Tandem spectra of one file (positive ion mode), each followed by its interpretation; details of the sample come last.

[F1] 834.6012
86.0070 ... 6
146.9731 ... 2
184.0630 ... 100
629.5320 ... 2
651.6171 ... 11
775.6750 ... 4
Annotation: Ion formula probably C48H85NO8P+. Retention 39.3 min.

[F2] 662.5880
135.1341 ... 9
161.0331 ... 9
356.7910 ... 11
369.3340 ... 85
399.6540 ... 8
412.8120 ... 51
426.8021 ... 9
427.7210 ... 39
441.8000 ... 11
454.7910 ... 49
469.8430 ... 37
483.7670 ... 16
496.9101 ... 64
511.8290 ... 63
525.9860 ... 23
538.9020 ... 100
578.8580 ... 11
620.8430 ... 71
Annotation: Reads as inorganic or metal-containing ion. Estimated probability 0.65. Retention 39.3 min.

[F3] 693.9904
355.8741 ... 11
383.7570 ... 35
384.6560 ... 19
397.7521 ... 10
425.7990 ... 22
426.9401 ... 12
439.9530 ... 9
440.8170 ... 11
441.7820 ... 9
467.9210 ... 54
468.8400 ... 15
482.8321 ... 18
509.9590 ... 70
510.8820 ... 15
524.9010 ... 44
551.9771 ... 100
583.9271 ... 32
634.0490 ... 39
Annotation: Reads as inorganic or metal-containing ion. Estimated probability 0.65. Retention 39.3 min.

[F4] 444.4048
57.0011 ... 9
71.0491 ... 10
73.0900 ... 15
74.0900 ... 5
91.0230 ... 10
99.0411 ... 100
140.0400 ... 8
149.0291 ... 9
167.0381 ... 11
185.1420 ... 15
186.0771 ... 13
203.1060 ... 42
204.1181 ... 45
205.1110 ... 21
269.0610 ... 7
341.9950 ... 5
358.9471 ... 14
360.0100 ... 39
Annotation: Ion formula probably C26H54NO4+. Some main peaks are unassigned, so the spectrum may be mixed. Retention 39.3 min.

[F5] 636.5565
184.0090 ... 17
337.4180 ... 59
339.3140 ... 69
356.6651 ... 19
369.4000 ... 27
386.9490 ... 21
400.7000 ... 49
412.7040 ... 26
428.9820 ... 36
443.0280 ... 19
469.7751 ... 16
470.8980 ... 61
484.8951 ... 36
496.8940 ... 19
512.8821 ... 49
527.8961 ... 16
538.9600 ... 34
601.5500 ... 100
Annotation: Ion formula probably C39H74NO5+. A better scan would help confirm this. Some main peaks are unassigned, so the spectrum may be mixed. Retention 39.3 min.

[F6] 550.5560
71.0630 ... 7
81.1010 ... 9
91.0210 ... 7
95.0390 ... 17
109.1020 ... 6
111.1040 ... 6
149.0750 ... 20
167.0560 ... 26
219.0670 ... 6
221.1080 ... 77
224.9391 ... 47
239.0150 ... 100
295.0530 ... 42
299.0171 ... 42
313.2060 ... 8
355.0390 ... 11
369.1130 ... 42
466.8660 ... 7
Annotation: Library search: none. Formula: undetermined. Retention 39.3 min.

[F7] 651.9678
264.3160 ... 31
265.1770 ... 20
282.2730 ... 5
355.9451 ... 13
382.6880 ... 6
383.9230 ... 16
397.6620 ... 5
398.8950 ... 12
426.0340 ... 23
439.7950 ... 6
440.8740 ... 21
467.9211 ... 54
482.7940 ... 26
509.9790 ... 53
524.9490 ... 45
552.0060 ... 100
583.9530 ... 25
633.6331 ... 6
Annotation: Reads as inorganic or metal-containing ion. Estimated probability 0.65. Retention 39.3 min.

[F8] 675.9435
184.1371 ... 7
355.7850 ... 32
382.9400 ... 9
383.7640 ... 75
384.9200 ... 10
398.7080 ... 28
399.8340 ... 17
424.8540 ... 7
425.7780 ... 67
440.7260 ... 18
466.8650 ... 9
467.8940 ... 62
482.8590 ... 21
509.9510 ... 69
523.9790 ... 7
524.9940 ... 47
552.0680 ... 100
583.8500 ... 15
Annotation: Reads as inorganic or metal-containing ion. Estimated probability 0.65. Retention 39.3 min.

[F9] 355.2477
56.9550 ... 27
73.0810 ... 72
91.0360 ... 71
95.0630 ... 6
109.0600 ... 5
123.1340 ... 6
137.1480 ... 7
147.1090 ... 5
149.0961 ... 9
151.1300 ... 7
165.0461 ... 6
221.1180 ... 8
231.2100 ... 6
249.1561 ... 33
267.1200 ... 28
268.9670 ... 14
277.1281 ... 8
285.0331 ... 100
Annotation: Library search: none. Formula: undetermined. Retention 39.3 min.

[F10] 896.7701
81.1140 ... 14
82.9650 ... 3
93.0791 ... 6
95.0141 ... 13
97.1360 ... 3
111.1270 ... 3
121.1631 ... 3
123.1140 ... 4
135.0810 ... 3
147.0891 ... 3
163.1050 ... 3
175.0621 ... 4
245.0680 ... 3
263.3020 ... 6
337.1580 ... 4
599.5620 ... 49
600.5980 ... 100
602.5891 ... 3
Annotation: Ion formula probably C57H102NO6+. Retention 39.3 min.

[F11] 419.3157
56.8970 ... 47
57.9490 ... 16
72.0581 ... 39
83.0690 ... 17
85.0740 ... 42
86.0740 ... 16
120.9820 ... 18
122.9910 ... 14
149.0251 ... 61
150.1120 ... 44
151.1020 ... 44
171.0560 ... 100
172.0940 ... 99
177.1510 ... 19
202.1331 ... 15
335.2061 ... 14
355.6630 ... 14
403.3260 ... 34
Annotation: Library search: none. Formula: undetermined. Retention 39.3 min.

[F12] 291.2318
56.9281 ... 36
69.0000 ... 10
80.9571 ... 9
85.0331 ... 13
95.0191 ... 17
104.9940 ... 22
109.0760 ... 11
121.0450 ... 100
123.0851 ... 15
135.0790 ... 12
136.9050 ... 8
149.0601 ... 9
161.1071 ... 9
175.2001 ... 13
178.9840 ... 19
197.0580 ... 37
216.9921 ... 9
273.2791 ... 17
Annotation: Ion formula probably C19H31O2+. Some main peaks are unassigned, so the spectrum may be mixed. Retention 39.3 min.

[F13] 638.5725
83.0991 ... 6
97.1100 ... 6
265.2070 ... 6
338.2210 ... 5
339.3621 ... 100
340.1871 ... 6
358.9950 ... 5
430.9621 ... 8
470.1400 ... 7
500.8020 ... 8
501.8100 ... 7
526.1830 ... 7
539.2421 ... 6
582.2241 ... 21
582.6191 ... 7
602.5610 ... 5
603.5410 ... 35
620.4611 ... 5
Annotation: Ion formula probably C39H76NO5+. Retention 39.3 min.
Annotated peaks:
- m/z 339.3621 C23H47O+

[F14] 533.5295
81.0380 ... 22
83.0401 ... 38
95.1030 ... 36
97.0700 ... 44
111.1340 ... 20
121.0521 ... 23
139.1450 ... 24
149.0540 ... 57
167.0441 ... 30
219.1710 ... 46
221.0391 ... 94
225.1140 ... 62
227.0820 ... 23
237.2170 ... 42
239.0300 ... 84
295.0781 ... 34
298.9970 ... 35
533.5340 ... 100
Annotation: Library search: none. Formula: undetermined. Retention 39.3 min.

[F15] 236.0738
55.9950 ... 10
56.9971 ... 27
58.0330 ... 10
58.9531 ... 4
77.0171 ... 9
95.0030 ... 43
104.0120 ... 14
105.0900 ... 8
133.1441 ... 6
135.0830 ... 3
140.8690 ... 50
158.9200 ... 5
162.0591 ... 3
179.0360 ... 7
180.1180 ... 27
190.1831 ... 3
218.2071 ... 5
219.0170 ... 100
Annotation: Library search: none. Formula: undetermined. Retention 39.3 min.

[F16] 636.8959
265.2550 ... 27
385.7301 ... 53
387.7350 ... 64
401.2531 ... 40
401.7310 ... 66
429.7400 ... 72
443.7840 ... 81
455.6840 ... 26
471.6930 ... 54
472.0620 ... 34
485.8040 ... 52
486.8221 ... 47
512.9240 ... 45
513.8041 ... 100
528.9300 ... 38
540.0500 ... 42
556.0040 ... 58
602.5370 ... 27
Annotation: Reads as inorganic or metal-containing ion. Estimated probability 0.65. Retention 39.3 min.

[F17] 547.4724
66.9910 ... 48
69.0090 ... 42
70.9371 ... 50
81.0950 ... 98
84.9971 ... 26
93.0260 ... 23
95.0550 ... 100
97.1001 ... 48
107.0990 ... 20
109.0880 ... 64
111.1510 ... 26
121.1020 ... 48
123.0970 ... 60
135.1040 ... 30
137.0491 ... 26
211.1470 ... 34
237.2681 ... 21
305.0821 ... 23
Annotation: Ion formula probably C35H63O4+. Retention 39.3 min.

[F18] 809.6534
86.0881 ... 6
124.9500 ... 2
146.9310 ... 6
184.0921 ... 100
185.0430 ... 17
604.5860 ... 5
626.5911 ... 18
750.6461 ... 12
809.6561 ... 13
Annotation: Ion formula probably C47H90N2O6P+. A better scan would help confirm this. Some main peaks are unassigned, so the spectrum may be mixed. Retention 39.3 min.

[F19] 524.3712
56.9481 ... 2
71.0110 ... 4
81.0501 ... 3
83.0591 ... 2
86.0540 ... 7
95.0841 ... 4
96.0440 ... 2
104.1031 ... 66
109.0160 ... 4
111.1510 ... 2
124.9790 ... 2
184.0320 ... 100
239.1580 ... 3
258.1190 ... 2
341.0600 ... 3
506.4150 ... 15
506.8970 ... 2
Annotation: Ion formula C26H55NO7P+; adduct and structure open. Retention 39.3 min.

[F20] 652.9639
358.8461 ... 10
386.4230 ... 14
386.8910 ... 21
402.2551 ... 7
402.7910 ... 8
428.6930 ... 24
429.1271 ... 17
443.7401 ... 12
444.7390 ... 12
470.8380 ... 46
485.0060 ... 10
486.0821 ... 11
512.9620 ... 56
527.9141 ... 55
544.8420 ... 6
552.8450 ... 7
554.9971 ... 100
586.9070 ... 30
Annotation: Reads as inorganic or metal-containing ion. Estimated probability 0.65. Retention 39.3 min.

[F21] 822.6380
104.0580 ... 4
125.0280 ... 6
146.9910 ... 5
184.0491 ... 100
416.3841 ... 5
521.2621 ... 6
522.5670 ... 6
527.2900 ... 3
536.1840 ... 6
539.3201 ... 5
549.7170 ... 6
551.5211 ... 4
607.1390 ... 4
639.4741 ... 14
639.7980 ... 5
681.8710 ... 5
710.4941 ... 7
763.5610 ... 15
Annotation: Ion formula probably C48H89NO7P+. A better scan would help confirm this. Estimated probability 0.72. Retention 39.3 min.
Annotated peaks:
- m/z 639.4741 C37H68O6P+ (loss of C11H21NO)
- m/z 763.5610 C45H80O7P+ (loss of C3H9N)

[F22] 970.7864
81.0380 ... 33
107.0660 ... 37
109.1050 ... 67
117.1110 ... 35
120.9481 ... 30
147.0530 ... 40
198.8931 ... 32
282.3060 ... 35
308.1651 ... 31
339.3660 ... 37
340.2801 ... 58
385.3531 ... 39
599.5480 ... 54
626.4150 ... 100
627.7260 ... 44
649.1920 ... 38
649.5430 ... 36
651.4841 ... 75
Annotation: Ion formula probably C63H104NO6+. Some main peaks are unassigned, so the spectrum may be mixed. Retention 39.3 min.

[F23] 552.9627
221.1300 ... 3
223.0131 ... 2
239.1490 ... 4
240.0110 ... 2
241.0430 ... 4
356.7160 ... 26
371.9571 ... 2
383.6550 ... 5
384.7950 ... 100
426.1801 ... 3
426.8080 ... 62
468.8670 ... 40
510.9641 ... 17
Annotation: Reads as inorganic or metal-containing ion. Estimated probability 0.65. Retention 39.3 min.

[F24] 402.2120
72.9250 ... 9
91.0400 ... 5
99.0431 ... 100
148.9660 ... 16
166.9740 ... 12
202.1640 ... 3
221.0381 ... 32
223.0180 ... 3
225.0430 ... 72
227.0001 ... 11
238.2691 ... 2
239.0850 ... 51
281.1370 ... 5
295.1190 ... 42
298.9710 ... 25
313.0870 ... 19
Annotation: Ion formula probably C19H32NO8+. Some main peaks are unassigned, so the spectrum may be mixed. Retention 39.3 min.

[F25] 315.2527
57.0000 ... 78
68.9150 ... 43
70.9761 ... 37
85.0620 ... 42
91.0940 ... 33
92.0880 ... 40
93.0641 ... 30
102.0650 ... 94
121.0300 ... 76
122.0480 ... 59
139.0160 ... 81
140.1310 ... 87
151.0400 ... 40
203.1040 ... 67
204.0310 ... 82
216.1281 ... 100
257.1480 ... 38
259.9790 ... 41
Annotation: Ion formula probably C18H35O4+. A better scan would help confirm this. Some main peaks are unassigned, so the spectrum may be mixed. Retention 39.3 min.

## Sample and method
Organism: Homo sapiens
Instrument: Orbitrap Eclipse
Material: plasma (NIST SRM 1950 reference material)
Method: MS/MS in quadrupole linear ion trap
Data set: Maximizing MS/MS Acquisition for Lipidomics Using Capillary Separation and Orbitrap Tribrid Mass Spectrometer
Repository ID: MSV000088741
